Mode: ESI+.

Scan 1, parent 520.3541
520.352 (9, precursor), 489.304 (4), 475.297 (20, C28H44O4P+ (C2H7N lost)), 433.240 (4), 419.234 (44, C24H36O4P+), 377.177 (8), 376.175 (4), 363.172 (100, C20H28O4P+), 307.109 (53, C16H20O4P+), 251.046 (43, C12H12O4P+), 135.117 (4, C10H15+), 109.101 (4, C8H13+), 107.085 (4), 81.070 (4, C6H9+)
What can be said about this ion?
Likely bis(2,4-ditert-butylphenyl) ethyl phosphate, CCOP(=O)(Oc1ccc(C(C)(C)C)cc1C(C)(C)C)Oc1ccc(C(C)(C)C)cc1C(C)(C)C (C30H47O4P, [M+NH4]+). Confidence 0.74. Retention time: 6.3 min.
Possible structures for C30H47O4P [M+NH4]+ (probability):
bis(2,4-ditert-butylphenyl) ethyl phosphate, CCOP(=O)(Oc1ccc(C(C)(C)C)cc1C(C)(C)C)Oc1ccc(C(C)(C)C)cc1C(C)(C)C, p=0.74
something else, p=0.26

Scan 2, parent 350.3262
333.299 (21, C19H41O4+ (NH3 lost)), 271.263 (2), 151.096 (72, C6H15O4+), 133.086 (28), 107.070 (6, C4H11O3+), 97.101 (2), 89.060 (100), 85.101 (15, C6H13+)
Annotation?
[M+NH4]+ of C19H40O4; a weak lead is 2-[2-(2-tridecoxyethoxy)ethoxy]ethanol, CCCCCCCCCCCCCOCCOCCOCCO or something close to it. Likely class: Organooxygen compounds. Confidence 0.58. Retention time: 6.1 min.
Possible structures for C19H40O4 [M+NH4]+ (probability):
2-[2-(2-tridecoxyethoxy)ethoxy]ethanol, CCCCCCCCCCCCCOCCOCCOCCO, p=0.58
something else, p=0.42

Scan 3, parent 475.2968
419.234 (15, C24H36O4P+ (C4H8 lost)), 363.172 (100, C20H28O4P+), 307.109 (68, C16H20O4P+), 251.047 (76, C12H12O4P+), 175.096 (3)
What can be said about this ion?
Tentatively bis(2,4-ditert-butylphenyl) hydrogen phosphate, CC(C)(C)c1ccc(OP(=O)(O)Oc2ccc(C(C)(C)C)cc2C(C)(C)C)c(C(C)(C)C)c1 (C28H43O4P, [M+H]+). Likely class: Organic phosphoric acids and derivatives. Confidence 0.51. Retention time: 6.3 min.
Possible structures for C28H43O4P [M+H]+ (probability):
bis(2,4-ditert-butylphenyl) hydrogen phosphate, CC(C)(C)c1ccc(OP(=O)(O)Oc2ccc(C(C)(C)C)cc2C(C)(C)C)c(C(C)(C)C)c1, p=0.51
something else, p=0.49

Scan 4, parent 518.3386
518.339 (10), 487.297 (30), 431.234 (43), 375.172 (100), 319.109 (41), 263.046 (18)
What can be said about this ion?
Neutral losses: CH5N to 487.297. Candidate ion formulas, none certain: C30H49NO4P+ (100% of fragment height). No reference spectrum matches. Retention time: 6.1 min.

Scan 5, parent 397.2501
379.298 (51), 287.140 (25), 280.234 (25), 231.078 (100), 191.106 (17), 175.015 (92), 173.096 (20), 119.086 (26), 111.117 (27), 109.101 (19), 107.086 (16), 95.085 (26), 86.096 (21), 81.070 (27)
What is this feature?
Small ions: 119.086 C9H11+, 111.117 C8H15+, 109.101 C8H13+, 107.086 C8H11+, 95.085 C7H11+, 86.096 C5H12N+, 81.070 C6H9+. No formula scored well. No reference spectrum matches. Retention time: 6.1 min.

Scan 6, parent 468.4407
468.441 (100, precursor), 368.352 (73, C23H46NO2+), 328.321 (10, C20H42NO2+), 311.294 (52, C20H39O2+), 184.170 (1), 123.117 (4, C9H15+), 102.091 (17, C5H12NO+), 85.065 (5, C5H9O+), 84.081 (4, C5H10N+), 83.086 (1), 81.070 (3)
What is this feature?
[M+H]+ of C29H57NO3; probably CCCCCCCCCCCCCCCCCC(=O)OCCN1C(C)(C)CC(O)CC1(C)C or a near isomer. Confidence 0.71. Retention time: 6.3 min.
Possible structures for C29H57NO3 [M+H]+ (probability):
CCCCCCCCCCCCCCCCCC(=O)OCCN1C(C)(C)CC(O)CC1(C)C, p=0.71
something else, p=0.29

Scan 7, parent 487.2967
431.234 (19, C25H36O4P+ (C4H8 lost)), 375.172 (100, C21H28O4P+), 319.109 (53, C17H20O4P+), 263.046 (40, C13H12O4P+)
What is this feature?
Tentatively CC(C)(C)c1cc2c(c(C(C)(C)C)c1)OP(=O)(O)Oc1c(cc(C(C)(C)C)cc1C(C)(C)C)C2 (C29H43O4P, [M+H]+). Confidence 0.54. Retention time: 6.2 min.
Possible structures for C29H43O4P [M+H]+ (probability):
CC(C)(C)c1cc2c(c(C(C)(C)C)c1)OP(=O)(O)Oc1c(cc(C(C)(C)C)cc1C(C)(C)C)C2, p=0.54
CC(C)(C)c1ccc2c(C(C)(C)C)c1Cc1c(C(C)(C)C)ccc(c1C(C)(C)C)OP(=O)(O)O2, p=0.04
COP1(=O)Oc2c(cc(C(C)(C)C)cc2C(C)(C)C)-c2cc(C(C)(C)C)cc(C(C)(C)C)c2O1, p=0.04
CC(C)(C)c1cc2c(c(C(C)(C)C)c1)Cc1c(cc(C(C)(C)C)cc1C(C)(C)C)OP(=O)(O)O2, p=0.04
something else, p=0.34

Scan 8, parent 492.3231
475.297 (14, C28H44O4P+ (NH3 lost)), 419.234 (41, C24H36O4P+ (C4H11N lost)), 363.172 (100, C20H28O4P+), 307.109 (60, C16H20O4P+), 251.046 (48, C12H12O4P+), 211.094 (2)
What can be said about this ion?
Tentatively bis(2,4-ditert-butylphenyl) hydrogen phosphate, CC(C)(C)c1ccc(OP(=O)(O)Oc2ccc(C(C)(C)C)cc2C(C)(C)C)c(C(C)(C)C)c1 (C28H43O4P, [M+NH4]+). Likely class: Organic phosphoric acids and derivatives. Confidence 0.63. Retention time: 6.3 min.
Possible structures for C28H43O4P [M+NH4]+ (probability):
bis(2,4-ditert-butylphenyl) hydrogen phosphate, CC(C)(C)c1ccc(OP(=O)(O)Oc2ccc(C(C)(C)C)cc2C(C)(C)C)c(C(C)(C)C)c1, p=0.63
bis(2,6-ditert-butylphenyl) hydrogen phosphate, CC(C)(C)c1cccc(C(C)(C)C)c1OP(=O)(O)Oc1c(C(C)(C)C)cccc1C(C)(C)C, p=0.04
bis(3,5-ditert-butylphenyl) hydrogen phosphate, CC(C)(C)c1cc(OP(=O)(O)Oc2cc(C(C)(C)C)cc(C(C)(C)C)c2)cc(C(C)(C)C)c1, p=0.03
something else, p=0.30

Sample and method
Organism or sample type: Homo sapiens
Acquired on: Q Exactive
This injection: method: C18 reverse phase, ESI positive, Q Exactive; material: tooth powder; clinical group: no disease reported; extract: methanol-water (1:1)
Data set: phase2 1000 teeth
